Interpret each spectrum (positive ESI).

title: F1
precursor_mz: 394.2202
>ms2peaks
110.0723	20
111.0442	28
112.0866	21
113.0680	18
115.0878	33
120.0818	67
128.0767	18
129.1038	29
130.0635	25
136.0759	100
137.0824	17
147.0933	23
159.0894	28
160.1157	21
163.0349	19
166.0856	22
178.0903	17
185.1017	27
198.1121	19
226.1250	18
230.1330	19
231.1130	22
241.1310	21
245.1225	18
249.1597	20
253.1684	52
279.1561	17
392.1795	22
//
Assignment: Low-mass fragments fit 136.0759 C8H10NO+, 111.0442 C6H7O2+. Possible markers: 136.0759 (tyrosine immonium). Formula: undetermined. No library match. Retention time: 2.9 min.

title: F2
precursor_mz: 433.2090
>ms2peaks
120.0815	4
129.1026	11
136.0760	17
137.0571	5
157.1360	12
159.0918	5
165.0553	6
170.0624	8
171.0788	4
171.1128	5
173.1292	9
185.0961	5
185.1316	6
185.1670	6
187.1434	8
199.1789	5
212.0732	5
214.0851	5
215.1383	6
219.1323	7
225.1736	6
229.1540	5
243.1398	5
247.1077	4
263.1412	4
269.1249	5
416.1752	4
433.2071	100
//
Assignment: Low-mass fragments fit 136.0760 C8H10NO+, 129.1026 C6H13N2O+. Possible markers: 136.0760 (tyrosine immonium). Formula: undetermined. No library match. Retention time: 3.1 min.

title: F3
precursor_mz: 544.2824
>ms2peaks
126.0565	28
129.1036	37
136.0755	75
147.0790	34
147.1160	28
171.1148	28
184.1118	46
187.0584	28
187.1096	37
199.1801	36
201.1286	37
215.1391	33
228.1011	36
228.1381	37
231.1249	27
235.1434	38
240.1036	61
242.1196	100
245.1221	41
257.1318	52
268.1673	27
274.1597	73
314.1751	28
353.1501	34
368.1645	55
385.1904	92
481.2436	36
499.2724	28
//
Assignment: Low-mass fragments fit 147.1160 C11H15+. Formula: undetermined. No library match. Retention time: 3.1 min.

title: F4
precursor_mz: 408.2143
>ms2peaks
103.0591	7
110.0723	9
120.0807	100 <C8H10N+>
121.0835	12
122.0610	7
129.1021	7 <C6H13N2O+>
130.0466	7
136.0775	21
143.1166	7 <C7H15N2O+>
148.0591	16 <C5H10NO4+>
165.0567	9
177.0622	7
185.0710	6 <C11H9N2O+>
186.1199	6
201.1223	6 <C9H17N2O3+>
206.0874	9
210.0907	6 <C14H12NO+>
213.1298	8
233.1660	40
248.0942	7
261.1508	13
268.1281	8 <C12H18N3O4+>
275.1140	8
277.1284	7
292.1356	7
307.1265	6 <C15H19N2O5+>
363.1472	7
406.1612	11
//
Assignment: Ion formula probably C20H30N3O6+. A better scan would help confirm this. (p = 0.58). Retention time: 3.0 min.
Candidates for C20H29N3O6 [M+H]+, with the chance of each: Phe-Leu-Glu, CC(C)CC(NC(=O)C(N)Cc1ccccc1)C(=O)NC(CCC(=O)O)C(=O)O, p=0.12 | Phe-Ile-Glu, CCC(C)C(NC(=O)C(N)Cc1ccccc1)C(=O)NC(CCC(=O)O)C(=O)O, p=0.04 | something else, p=0.84

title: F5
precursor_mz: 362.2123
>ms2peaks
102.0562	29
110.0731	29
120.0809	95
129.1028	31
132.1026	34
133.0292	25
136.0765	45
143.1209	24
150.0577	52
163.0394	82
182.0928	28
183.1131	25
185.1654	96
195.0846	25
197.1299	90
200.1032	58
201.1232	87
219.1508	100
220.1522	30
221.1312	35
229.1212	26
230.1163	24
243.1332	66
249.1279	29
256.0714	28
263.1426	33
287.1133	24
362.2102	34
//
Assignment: Low-mass fragments fit 129.1028 C6H13N2O+, 120.0809 C8H10N+. Possible markers: 120.0809 (phenylalanine immonium). Formula: undetermined. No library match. Retention time: 3.0 min.

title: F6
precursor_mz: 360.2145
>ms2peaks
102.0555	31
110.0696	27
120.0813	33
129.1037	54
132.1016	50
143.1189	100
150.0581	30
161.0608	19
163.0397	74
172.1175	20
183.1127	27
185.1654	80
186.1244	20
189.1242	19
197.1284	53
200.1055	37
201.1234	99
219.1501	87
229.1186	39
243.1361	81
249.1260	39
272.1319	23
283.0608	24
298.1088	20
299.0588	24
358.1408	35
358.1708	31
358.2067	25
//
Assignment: Low-mass fragments fit 120.0813 C8H10N+, 102.0555 C4H8NO2+. Possible markers: 120.0813 (phenylalanine immonium). Formula: undetermined. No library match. Retention time: 3.0 min.

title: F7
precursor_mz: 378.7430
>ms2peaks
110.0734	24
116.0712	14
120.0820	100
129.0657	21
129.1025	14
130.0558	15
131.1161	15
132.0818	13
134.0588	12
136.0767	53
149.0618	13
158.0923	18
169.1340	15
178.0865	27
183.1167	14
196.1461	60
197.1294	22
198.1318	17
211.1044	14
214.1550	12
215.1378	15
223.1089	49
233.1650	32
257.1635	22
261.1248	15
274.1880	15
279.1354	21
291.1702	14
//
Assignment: Low-mass fragments fit 129.1025 C6H13N2O+, 116.0712 C5H10NO2+. Formula: undetermined. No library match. Retention time: 3.1 min.

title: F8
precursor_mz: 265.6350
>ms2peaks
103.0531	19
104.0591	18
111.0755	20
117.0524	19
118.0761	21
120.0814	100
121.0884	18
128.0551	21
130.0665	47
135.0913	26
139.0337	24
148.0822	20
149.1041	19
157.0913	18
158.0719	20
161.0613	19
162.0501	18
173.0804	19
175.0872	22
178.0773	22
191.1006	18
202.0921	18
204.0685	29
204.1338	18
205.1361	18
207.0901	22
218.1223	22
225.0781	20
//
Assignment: Formula: undetermined. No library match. Retention time: 2.8 min.

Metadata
Sample origin: Homo sapiens
MS platform: maXis
Study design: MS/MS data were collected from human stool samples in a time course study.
Material: stool
Method: maXis instrument, MS/MS
Study: Human Stool Study from Human Stool
